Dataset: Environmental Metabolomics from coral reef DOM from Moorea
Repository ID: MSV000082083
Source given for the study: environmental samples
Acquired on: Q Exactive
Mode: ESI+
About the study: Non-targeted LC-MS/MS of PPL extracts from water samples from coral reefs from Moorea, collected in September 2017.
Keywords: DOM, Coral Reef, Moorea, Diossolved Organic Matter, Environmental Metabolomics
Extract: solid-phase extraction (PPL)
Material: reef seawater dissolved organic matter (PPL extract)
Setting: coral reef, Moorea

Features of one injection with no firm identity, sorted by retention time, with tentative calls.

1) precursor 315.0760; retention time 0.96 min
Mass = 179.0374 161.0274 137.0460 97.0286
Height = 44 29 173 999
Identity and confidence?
Low-mass fragments fit 137.0460 C5H5N4O+, 97.0286 C5H5O2+.

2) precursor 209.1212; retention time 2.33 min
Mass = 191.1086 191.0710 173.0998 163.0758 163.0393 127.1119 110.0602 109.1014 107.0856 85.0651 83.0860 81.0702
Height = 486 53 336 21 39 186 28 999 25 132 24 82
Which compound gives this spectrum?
No confident match or formula.

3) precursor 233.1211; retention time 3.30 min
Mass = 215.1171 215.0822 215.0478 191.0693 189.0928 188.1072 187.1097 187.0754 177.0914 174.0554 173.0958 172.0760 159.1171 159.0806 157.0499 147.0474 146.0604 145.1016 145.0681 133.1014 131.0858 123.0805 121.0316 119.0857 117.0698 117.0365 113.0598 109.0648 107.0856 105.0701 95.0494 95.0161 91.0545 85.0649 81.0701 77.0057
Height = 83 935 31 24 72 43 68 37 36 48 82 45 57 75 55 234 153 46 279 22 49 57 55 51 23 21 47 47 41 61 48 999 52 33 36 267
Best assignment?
Unassigned.

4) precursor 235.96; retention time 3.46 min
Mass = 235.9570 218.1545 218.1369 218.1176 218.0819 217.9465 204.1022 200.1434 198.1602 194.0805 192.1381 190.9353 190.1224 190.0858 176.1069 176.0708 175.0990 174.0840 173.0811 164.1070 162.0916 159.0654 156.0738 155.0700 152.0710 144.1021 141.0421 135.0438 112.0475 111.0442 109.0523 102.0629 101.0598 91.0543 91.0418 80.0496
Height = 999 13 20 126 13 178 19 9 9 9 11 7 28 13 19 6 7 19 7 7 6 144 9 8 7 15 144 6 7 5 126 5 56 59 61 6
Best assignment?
Unassigned.

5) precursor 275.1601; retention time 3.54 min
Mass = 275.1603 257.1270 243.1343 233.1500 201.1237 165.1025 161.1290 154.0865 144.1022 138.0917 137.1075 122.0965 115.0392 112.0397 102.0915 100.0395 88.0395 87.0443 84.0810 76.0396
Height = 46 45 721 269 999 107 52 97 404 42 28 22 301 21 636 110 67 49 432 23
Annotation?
Low-mass fragments fit 161.1290 C7H17N2O2+, 154.0865 C8H12NO2+, 144.1022 C7H14NO2+, 115.0392 C5H7O3+, 102.0915 C5H12NO+, 100.0395 C4H6NO2+, 88.0395 C3H6NO2+, 84.0810 C5H10N+. Possible markers: 84.0810 (lysine or pipecolate immonium).

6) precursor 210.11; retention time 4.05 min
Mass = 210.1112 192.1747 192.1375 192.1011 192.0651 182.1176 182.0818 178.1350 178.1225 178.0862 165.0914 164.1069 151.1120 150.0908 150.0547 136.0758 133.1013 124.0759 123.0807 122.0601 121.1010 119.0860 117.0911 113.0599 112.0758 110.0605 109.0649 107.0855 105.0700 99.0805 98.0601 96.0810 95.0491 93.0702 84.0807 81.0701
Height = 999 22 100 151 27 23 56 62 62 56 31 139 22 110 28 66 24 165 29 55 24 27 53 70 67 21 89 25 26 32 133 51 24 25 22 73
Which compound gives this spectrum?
Low-mass fragments fit 136.0758 C8H10NO+, 117.0911 C6H13O2+, 113.0599 C6H9O2+, 112.0758 C6H10NO+, 99.0805 C6H11O+, 98.0601 C5H8NO+, 96.0810 C6H10N+, 84.0807 C5H10N+, 81.0701 C6H9+. Possible markers: 136.0758 (tyrosine immonium).

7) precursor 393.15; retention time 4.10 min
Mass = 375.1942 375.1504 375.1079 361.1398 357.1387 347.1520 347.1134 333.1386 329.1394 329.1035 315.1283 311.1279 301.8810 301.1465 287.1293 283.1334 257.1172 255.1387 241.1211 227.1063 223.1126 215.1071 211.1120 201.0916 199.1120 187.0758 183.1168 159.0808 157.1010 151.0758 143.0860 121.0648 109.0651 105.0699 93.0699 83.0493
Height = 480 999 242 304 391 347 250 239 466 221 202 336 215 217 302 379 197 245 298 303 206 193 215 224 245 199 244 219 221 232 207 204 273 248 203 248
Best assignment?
Low-mass fragments fit 157.1010 C12H13+, 151.0758 C9H11O2+, 143.0860 C11H11+, 121.0648 C8H9O+, 109.0651 C7H9O+, 105.0699 C8H9+, 93.0699 C7H9+, 83.0493 C5H7O+.

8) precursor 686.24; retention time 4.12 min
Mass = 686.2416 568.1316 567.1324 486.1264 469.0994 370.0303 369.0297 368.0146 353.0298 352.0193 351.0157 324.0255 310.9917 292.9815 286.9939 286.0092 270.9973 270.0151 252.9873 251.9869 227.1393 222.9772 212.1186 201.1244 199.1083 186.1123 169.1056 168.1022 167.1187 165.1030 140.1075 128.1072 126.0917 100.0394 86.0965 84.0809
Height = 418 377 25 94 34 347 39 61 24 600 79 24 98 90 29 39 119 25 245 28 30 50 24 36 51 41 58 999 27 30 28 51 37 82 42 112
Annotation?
Low-mass fragments fit 128.1072 C7H14NO+, 100.0394 C4H6NO2+, 84.0809 C5H10N+.

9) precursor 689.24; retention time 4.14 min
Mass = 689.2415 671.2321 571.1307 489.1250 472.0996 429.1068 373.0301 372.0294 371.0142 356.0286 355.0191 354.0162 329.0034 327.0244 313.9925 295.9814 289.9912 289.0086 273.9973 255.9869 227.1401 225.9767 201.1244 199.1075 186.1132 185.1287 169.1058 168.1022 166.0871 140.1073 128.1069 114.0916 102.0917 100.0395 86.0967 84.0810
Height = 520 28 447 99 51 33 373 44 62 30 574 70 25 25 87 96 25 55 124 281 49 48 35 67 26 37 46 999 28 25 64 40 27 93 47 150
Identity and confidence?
Low-mass fragments fit 128.1069 C7H14NO+, 100.0395 C4H6NO2+, 84.0810 C5H10N+. Possible markers: 84.0810 (lysine or pipecolate immonium).

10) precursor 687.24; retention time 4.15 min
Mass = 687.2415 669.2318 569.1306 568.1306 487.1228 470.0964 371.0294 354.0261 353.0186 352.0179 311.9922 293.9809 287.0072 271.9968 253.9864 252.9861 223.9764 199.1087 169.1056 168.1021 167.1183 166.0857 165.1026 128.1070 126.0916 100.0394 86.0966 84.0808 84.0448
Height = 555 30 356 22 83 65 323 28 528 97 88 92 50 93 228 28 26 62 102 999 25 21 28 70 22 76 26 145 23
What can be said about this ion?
Low-mass fragments fit 128.1070 C7H14NO+, 100.0394 C4H6NO2+, 84.0808 C5H10N+.

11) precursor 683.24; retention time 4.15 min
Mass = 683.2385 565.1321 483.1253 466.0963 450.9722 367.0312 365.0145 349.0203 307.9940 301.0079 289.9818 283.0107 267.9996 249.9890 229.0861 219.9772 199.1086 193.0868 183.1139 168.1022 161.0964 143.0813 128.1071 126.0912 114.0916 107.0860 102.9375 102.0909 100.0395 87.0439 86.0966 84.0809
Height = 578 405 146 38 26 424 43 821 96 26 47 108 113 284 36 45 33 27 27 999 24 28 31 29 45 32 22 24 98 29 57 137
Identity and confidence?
Low-mass fragments fit 100.0395 C4H6NO2+, 86.0966 C5H12N+, 84.0809 C5H10N+.

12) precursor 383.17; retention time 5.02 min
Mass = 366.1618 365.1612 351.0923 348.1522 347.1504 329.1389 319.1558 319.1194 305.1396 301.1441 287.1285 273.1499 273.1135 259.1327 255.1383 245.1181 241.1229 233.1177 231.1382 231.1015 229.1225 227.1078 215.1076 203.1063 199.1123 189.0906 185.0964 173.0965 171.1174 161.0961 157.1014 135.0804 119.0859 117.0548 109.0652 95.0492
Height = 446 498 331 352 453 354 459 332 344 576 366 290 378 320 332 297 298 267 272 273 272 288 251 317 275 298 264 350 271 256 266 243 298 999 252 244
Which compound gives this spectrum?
Low-mass fragments fit 171.1174 C13H15+, 157.1014 C12H13+, 135.0804 C9H11O+, 119.0859 C9H11+, 117.0548 C5H9O3+, 109.0652 C7H9O+, 95.0492 C6H7O+.

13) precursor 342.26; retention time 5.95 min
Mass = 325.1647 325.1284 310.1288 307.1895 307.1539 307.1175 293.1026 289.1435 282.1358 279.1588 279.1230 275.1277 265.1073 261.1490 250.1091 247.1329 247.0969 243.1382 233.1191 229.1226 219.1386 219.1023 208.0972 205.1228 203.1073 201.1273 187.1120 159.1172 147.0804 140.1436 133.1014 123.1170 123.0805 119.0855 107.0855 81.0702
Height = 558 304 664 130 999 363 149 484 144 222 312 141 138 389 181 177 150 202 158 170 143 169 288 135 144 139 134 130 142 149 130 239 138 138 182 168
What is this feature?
Low-mass fragments fit 140.1436 C9H18N+, 133.1014 C10H13+, 123.1170 C9H15+, 123.0805 C8H11O+, 119.0855 C9H11+, 107.0855 C8H11+, 81.0702 C6H9+.

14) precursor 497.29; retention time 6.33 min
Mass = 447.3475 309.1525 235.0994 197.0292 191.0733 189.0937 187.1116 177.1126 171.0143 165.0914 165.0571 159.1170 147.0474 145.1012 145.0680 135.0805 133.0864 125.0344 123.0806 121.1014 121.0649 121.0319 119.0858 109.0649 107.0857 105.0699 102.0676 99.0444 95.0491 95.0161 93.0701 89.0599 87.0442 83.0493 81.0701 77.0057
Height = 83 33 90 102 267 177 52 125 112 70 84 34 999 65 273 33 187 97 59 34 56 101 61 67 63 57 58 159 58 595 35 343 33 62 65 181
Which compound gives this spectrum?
Low-mass fragments fit 165.0914 C10H13O2+, 145.1012 C11H13+, 133.0864 C6H13O3+, 125.0344 C5H5N2O2+, 123.0806 C8H11O+, 121.0649 C8H9O+, 119.0858 C9H11+, 109.0649 C7H9O+, 107.0857 C8H11+, 105.0699 C8H9+, 99.0444 C5H7O2+, 95.0491 C6H7O+, 89.0599 C4H9O2+, 83.0493 C5H7O+, 81.0701 C6H9+. Possible markers: 133.0864 (polyethylene glycol unit), 89.0599 (polyethylene glycol unit).

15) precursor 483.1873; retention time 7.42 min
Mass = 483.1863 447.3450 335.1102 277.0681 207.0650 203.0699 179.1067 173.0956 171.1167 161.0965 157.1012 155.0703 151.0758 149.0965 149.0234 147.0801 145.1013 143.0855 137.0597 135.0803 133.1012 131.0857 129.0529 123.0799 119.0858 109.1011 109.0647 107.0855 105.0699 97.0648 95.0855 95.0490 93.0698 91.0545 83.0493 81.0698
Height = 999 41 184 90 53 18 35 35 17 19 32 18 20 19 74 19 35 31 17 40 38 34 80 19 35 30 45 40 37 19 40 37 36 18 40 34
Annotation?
Low-mass fragments fit 171.1167 C13H15+, 157.1012 C12H13+, 155.0703 C8H11O3+, 151.0758 C9H11O2+, 149.0965 C10H13O+, 145.1013 C11H13+, 143.0855 C11H11+, 135.0803 C9H11O+, 133.1012 C10H13+, 131.0857 C10H11+, 119.0858 C9H11+, 109.1011 C8H13+, 109.0647 C7H9O+, 107.0855 C8H11+, 105.0699 C8H9+, 97.0648 C6H9O+, 95.0855 C7H11+, 95.0490 C6H7O+, 93.0698 C7H9+, 91.0545 C7H7+, 83.0493 C5H7O+, 81.0698 C6H9+.
